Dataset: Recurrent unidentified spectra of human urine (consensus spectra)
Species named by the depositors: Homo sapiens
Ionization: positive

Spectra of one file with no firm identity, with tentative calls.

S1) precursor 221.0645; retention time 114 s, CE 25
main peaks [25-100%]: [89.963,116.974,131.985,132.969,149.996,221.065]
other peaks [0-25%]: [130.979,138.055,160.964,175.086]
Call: No annotation.

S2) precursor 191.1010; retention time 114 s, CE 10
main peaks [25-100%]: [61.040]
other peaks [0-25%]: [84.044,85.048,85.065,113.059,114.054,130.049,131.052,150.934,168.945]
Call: Low-mass fragments fit 85.065 C5H9O+, 84.044 C4H6NO+.

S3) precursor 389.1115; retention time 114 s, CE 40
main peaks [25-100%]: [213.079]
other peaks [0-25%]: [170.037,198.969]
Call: Best ion formula, uncertain: C16H22ClN2O7+.
Chance of each structure for C16H21ClN2O7 [M+H]+: O=C(O)C1OC(Oc2ccc(N3CCNCC3)cc2Cl)C(O)C(O)C1O (in silico): 0.13; something else: 0.87
Fragment ions: 213.079: C10H14ClN2O+; 170.037: C8H9ClNO+

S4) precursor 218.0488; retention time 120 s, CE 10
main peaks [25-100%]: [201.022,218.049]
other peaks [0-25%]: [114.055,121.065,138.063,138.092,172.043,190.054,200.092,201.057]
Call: [M+H]+ of C8H11NO4S; best candidate, uncertain: Tyramine O-sulfate, NCCc1ccc(OS(=O)(=O)O)cc1. Class: Organic sulfuric acids and derivatives.
Chance of each structure for C8H11NO4S [M+H]+: Tyramine O-sulfate, NCCc1ccc(OS(=O)(=O)O)cc1: 0.51; something else: 0.49
Fragment ions: 218.049: C8H12NO4S+ (precursor); 201.022: C8H9O4S+ (NH3 lost); 190.054: C7H12NO3S+ (CO lost); 172.043: C7H10NO2S+ (CH2O2 lost); 138.092: C8H12NO+ (SO3 lost); 121.065: C8H9O+ (H3NO3S lost); 114.055: C5H8NO2+

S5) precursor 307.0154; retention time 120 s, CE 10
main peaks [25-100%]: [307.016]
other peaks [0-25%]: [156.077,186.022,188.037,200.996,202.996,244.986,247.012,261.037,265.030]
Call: Unknown.

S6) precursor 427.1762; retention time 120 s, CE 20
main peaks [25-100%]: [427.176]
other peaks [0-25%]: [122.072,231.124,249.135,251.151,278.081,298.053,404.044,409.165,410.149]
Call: Tentative formulas, best first: C17H27N6O5S+ (score 0.68, explains 95%). If right, neutral C17H26N6O5S, [M+H]+. Under C17H27N6O5S+: assigned ions: 410.149 C17H24N5O5S+, 409.165 C17H25N6O4S+, 278.081 C9H16N3O5S+, 251.151 C12H19N4O2+, 249.135 C12H17N4O2+, 231.124 C12H15N4O+, 122.072 C6H8N3+. Precursor loses H2O to 409.165.

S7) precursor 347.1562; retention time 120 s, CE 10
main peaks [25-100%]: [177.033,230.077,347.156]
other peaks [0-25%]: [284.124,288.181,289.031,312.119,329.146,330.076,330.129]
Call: Best ion formula, uncertain: C13H23N4O7+.
Fragment ions: 347.156: C13H23N4O7+ (precursor); 330.129: C13H20N3O7+ (NH3 lost); 329.146: C13H21N4O6+ (H2O lost); 312.119: C13H18N3O6+ (H2O + NH3 lost); 284.124: C12H18N3O5+ (CH5NO2 lost); 230.077: C8H12N3O5+

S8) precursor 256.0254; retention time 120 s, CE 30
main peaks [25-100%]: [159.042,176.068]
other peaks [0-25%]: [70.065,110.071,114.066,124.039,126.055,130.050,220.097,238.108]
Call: Tentative formulas, best first: C8H11NNaO5S+ (score 0.08, explains 61%). Precursor loses SO3 to 176.068. Low-mass fragments fit 130.050 C5H8NO3+, 124.039 C6H6NO2+, 114.066 C4H8N3O+, 70.065 C4H8N+.

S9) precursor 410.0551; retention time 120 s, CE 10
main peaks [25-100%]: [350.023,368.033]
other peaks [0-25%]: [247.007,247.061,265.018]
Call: Unassigned.

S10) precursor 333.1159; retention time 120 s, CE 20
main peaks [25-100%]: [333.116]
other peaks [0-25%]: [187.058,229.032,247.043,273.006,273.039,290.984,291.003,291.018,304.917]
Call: Best ion formula, uncertain: C12H22NaO9+.
Fragment ions: 333.116: C12H22NaO9+ (precursor); 247.043: C7H12NaO8+ (C5H10O lost); 229.032: C7H10NaO7+; 187.058: C6H12NaO5+

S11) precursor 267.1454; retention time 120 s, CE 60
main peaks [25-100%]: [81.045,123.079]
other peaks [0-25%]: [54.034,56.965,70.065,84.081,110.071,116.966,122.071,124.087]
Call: Tentative formulas, best first: C12H19N4O3+ (score 0.47, explains 61%). Low-mass fragments fit 124.087 C6H10N3+, 122.071 C6H8N3+, 110.071 C5H8N3+, 84.081 C5H10N+, 81.045 C4H5N2+, 70.065 C4H8N+, 54.034 C3H4N+.

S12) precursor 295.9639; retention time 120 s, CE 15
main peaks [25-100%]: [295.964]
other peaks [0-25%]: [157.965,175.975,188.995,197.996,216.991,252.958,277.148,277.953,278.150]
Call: Precursor loses H2O to 277.953, HNCO to 252.958.

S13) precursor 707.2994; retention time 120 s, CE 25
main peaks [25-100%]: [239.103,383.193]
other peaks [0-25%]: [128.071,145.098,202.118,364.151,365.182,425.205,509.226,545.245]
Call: Precursor loses C12H20O10 to 383.193. Low-mass fragments fit 145.098 C6H13N2O2+.

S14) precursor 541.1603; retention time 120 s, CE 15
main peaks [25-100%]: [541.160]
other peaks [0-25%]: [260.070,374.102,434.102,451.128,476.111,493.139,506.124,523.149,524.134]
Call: Precursor loses NH3 to 524.134, H2O to 523.149, H2O + NH3 to 506.124.

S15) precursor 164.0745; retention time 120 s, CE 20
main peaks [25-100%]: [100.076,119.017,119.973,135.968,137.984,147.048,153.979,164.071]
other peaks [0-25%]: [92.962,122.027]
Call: Precursor loses NH3 to 147.048, C3H6 to 122.027, C2H7N to 119.017. Low-mass fragments fit 100.076 C5H10NO+.

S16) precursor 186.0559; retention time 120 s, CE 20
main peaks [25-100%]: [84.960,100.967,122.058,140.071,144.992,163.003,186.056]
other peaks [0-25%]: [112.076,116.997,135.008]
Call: Low-mass fragments fit 112.076 C6H10NO+.

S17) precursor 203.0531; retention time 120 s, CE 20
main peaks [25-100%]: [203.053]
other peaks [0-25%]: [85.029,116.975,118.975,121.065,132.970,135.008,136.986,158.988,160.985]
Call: Not annotated.

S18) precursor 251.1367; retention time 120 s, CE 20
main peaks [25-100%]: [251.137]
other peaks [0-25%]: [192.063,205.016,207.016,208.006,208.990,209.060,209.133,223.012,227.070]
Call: Precursor loses C3H9N to 192.063.

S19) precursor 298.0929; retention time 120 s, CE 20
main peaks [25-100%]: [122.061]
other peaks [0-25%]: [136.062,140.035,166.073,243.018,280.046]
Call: Tentative formulas, best first: C13H16NO7+ (score 0.62, explains 51%). Under C13H16NO7+: fragment formulas: 140.035 C6H6NO3+, 122.061 C7H8NO+. Precursor loses C6H8O6 to 122.061.

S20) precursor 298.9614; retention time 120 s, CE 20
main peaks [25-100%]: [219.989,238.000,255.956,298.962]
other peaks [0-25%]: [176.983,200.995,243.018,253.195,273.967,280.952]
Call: Precursor loses H2O to 280.952, HNCO to 255.956.

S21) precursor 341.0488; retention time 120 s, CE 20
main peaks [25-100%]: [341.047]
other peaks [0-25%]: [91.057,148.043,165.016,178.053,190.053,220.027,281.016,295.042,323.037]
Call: Best ion formula, uncertain: C12H14NaO10+. A better scan would help confirm this.

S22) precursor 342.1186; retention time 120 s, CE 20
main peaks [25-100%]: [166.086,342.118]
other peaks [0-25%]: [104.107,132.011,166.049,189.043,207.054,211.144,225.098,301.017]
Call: Best ion formula, uncertain: C15H20NO8+.
Fragment ions: 342.118: C15H20NO8+ (precursor); 166.086: C9H12NO2+; 166.049: C8H8NO3+; 104.107: C5H14NO+

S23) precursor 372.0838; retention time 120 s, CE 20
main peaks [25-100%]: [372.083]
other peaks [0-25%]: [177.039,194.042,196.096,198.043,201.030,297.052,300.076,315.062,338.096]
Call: Tentative formulas, best first: C12H19N3NaO7S+ (score 0.18, explains 79%). Precursor loses H2S to 338.096, C2H5NO2 to 297.052.

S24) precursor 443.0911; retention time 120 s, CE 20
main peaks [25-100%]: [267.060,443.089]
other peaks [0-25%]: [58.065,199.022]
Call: Ion C15H20N2NaO12+, likely [M+Na]+ of C15H20N2O12; structure open. A better scan would help confirm this.
Fragment ions: 443.089: C15H20N2NaO12+ (precursor); 267.060: C9H12N2NaO6+; 58.065: C3H8N+

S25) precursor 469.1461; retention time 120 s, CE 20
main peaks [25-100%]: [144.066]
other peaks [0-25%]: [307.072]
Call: Tentative formulas, best first: C20H25N2O11+ (score 0.56, explains 54%). Low-mass fragments fit 144.066 C6H10NO3+.

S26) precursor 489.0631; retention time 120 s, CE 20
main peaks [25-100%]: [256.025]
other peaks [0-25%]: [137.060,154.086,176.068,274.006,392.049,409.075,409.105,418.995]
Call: Tentative formulas, best first: C18H21N2O10S2+ (score 0.31, explains 75%).

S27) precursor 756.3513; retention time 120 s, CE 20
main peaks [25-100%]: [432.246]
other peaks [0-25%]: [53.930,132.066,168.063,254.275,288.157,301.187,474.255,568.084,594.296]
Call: Precursor loses C12H20O10 to 432.246. Low-mass fragments fit 132.066 C5H10NO3+.

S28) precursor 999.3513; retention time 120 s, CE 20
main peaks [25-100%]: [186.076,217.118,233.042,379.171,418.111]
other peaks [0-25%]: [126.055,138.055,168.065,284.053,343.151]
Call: Ion C37H63N2O29+, likely [M+H]+ of C37H62N2O29; structure open. Class: Organooxygen compounds.
Fragment ions: 343.151: C15H23N2O7+; 284.053: C12H12O8+•; 217.118: C9H17N2O4+; 186.076: C8H12NO4+; 168.065: C8H10NO3+; 138.055: C7H8NO2+; 126.055: C6H8NO2+

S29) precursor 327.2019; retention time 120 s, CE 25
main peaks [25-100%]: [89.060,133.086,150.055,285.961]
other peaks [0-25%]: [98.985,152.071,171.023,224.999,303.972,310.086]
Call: [M+H]+ of C14H30O8; best candidate, uncertain: heptaethylene glycol, OCCOCCOCCOCCOCCOCCOCCO. Class: Organooxygen compounds.
Chance of each structure for C14H30O8 [M+H]+: heptaethylene glycol, OCCOCCOCCOCCOCCOCCOCCO: 0.62; something else: 0.38
Fragment ions: 133.086: C6H13O3+; 89.060: C4H9O2+

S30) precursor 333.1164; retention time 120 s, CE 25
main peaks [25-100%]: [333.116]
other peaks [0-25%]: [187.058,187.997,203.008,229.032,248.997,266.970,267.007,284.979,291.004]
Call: Precursor loses C6H10O4 to 187.058.
